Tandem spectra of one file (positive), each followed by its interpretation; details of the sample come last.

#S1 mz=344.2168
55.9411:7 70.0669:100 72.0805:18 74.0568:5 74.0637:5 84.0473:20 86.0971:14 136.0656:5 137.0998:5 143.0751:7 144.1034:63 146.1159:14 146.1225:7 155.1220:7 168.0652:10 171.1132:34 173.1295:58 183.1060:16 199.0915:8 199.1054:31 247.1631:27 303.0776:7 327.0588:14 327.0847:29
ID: Best ion formula, uncertain: C16H30N3O5+. A better scan would help confirm this. RT = 607 s

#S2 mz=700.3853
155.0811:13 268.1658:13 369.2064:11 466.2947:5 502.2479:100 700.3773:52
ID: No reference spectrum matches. No confident formula. RT = 607 s

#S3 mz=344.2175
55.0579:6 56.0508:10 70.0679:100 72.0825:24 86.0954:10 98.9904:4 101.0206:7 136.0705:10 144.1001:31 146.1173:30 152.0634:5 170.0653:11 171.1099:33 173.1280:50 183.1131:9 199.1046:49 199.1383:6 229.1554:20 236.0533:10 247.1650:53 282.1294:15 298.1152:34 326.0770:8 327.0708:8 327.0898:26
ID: C16H30N3O5+; most likely C16H29N3O5 as [M+H]+. No structure assigned. Much of the strong signal is not assigned to this ion. RT = 608 s

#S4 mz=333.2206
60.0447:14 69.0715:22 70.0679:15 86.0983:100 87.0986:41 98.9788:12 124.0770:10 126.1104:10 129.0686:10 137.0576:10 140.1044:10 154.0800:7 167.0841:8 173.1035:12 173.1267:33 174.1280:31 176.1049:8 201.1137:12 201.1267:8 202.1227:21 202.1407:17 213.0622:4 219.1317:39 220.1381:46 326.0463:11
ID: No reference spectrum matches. No confident formula. Fragments with one fitting formula: 124.0770 C7H10NO+, 60.0447 C2H6NO+. RT = 609 s

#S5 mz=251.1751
77.0398:3[C6H5+] 95.0607:17[C5H7N2+] 135.0924:4[C8H11N2+] 137.1077:65[C8H13N2+] 149.1066:5[C9H13N2+] 176.0934:3 177.0541:7 177.1065:3 205.0474:4 205.1677:4 251.1750:100[precursor]
ID: C14H23N2O2+; most likely C14H22N2O2 as [M+H]+. No structure assigned. Confidence 0.82. RT = 610 s.
Chance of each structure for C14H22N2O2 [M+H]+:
  CCCCC(C(=O)O)n1c(C)nc2c1CCCC2 (0.34)
  other (0.66)

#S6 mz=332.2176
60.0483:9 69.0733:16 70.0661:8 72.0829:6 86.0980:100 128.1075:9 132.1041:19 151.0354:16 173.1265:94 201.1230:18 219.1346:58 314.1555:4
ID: Best ion formula, uncertain: C15H30N3O5+. The call may need more than this one scan. Much of the strong signal is not assigned to this ion. RT = 610 s

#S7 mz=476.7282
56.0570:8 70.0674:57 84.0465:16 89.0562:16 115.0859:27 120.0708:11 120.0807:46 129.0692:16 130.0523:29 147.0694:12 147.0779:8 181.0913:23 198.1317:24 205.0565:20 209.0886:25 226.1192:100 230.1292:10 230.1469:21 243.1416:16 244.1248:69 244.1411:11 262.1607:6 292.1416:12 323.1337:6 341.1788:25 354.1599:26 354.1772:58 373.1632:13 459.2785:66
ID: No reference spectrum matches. No confident formula. Fragments with one fitting formula: 120.0807 C8H10N+, 115.0859 C5H11N2O+. RT = 611 s

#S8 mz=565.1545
70.0683:17 213.1207:17 229.1443:15[C12H21O4+] 229.1581:31[C16H21O+] 295.0507:36[C6H15O13+] 307.0665:26[C11H15O10+] 321.0834:26[C12H17O10+] 325.0686:58 326.2057:100 335.0994:16[C13H19O10+] 337.0637:17[C8H17O14+] 337.0810:20 337.1378:20 339.0686:40 349.0665:39 355.0733:18 361.0696:17 375.0911:26[C15H19O11+] 379.0738:36 391.0773:24 397.0899:58[C21H17O8+] 403.0796:27[C23H15O7+] 409.0770:18[C18H17O11+] 409.0945:23 421.0823:32 427.1133:24 433.0844:42 439.1103:20[C16H23O14+] 445.1107:42[C22H21O10+] 457.1164:58[C23H21O10+] 469.1131:37[C24H21O10+ (C2H8O4 lost)] 499.1268:27[C25H23O11+ (CH6O3 lost)] 511.1126:38[C22H23O14+ (C4H6 lost)] 529.1095:24 529.1487:20 547.1423:36[C26H27O13+ (H2O lost)]
ID: Likely Isoschaftoside, O=c1cc(-c2ccc(O)cc2)oc2c(C3OC(CO)C(O)C(O)C3O)c(O)c(C3OCC(O)C(O)C3O)c(O)c12 or a close isomer (C26H28O14, [M+H]+). Likely class: Flavonoids. Confidence 0.81. RT = 611 s.
Chance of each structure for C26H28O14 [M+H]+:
  Isoschaftoside, O=c1cc(-c2ccc(O)cc2)oc2c(C3OC(CO)C(O)C(O)C3O)c(O)c(C3OCC(O)C(O)C3O)c(O)c12 (0.20)
  Schaftoside, O=c1cc(-c2ccc(O)cc2)oc2c(C3OCC(O)C(O)C3O)c(O)c(C3OC(CO)C(O)C(O)C3O)c(O)c12 (0.15)
  Apigenin 6-C-glucoside 8-C-arabinoside, O=c1cc(-c2ccc(O)cc2)oc2c(C3OC(CO)C(O)C3O)c(O)c(C3OC(CO)C(O)C(O)C3O)c(O)c12 (0.04)
  O=c1c(C2OCC(O)C(O)C2O)c(-c2ccc(O)cc2)oc2cc(O)c(C3OC(CO)C(O)C(O)C3O)c(O)c12 (0.04)
  O=c1c(C2OCC(O)C(O)C2O)c(-c2ccc(O)cc2)oc2c(C3OC(CO)C(O)C(O)C3O)c(O)cc(O)c12 (0.04)
  other (0.53)

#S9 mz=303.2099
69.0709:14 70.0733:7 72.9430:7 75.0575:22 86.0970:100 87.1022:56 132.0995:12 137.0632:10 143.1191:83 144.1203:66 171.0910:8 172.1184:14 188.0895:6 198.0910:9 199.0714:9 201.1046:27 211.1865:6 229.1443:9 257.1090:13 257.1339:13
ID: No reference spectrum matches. No confident formula. Fragments with one fitting formula: 143.1191 C7H15N2O+, 86.0970 C5H12N+, 69.0709 C5H9+. RT = 611 s

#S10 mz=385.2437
56.0533:4 70.0689:27 72.0831:29 86.0982:100 116.0709:77[C5H10NO2+] 129.1028:22[C6H13N2O+] 157.0968:34[C7H13N2O2+] 169.0924:7 205.0868:6[C12H13O3+] 224.1505:7[C9H22NO5+] 225.1648:17 229.1547:24[C11H21N2O3+] 270.1844:24 321.1200:6 385.2466:13[precursor]
ID: C18H33N4O5+; most likely C18H32N4O5 as [M+H]+. No structure assigned. Confidence 0.97. RT = 611 s

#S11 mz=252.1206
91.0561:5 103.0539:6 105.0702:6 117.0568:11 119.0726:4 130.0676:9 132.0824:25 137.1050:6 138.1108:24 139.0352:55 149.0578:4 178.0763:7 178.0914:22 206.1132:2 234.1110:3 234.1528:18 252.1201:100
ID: Composition C11H19NNaO4+; not identified further. This ion alone may not settle the call. RT = 612 s

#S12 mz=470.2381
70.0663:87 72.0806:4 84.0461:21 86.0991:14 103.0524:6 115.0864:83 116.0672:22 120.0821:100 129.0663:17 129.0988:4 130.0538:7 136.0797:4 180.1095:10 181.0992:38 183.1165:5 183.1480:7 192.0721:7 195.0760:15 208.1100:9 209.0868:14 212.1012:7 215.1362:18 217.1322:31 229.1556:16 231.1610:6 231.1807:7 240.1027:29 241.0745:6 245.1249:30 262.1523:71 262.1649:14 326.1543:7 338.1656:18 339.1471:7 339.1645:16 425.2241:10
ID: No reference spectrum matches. No confident formula. Fragments with one fitting formula: 120.0821 C8H10N+, 115.0864 C5H11N2O+, 70.0663 C4H8N+. RT = 612 s

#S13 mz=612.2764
70.0654:11[C4H8N+] 120.0806:16[C8H10N+] 129.0673:6 212.0976:4 222.0856:7 226.1183:100[C10H16N3O3+] 240.0956:19 266.9926:5 268.9973:7 281.0545:6 283.0479:6 325.1878:4 357.0603:8 359.1744:5 373.1860:22 387.1647:17 483.1721:8 484.2202:6[C24H30N5O6+] 594.1790:7 594.2916:7
ID: Best ion formula, uncertain: C29H38N7O8+. Confidence 0.54. RT = 613 s

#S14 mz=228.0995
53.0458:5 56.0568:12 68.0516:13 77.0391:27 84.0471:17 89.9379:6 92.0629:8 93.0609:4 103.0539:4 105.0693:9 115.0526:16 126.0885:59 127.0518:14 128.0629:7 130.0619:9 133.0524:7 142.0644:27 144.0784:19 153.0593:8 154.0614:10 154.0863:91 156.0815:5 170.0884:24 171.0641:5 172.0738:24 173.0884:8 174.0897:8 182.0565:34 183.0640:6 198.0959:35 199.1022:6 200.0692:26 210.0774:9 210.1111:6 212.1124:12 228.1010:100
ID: Best ion formula, uncertain: C14H14NO2+. A better scan would help confirm this. Much of the strong signal is not assigned to this ion. RT = 617 s

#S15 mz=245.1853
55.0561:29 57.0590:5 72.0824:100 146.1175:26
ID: Composition C12H25N2O3+; not identified further. A better scan would help confirm this. Much of the strong signal is not assigned to this ion. RT = 617 s

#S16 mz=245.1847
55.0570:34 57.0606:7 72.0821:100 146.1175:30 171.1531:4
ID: Composition C12H25N2O3+; not identified further. A better scan would help confirm this. RT = 618 s

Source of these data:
Source given for the study: vinegar
Acquired on: Agilent 5977B,  TripleTOF5600
This injection: material: commercial vinegar
Dataset: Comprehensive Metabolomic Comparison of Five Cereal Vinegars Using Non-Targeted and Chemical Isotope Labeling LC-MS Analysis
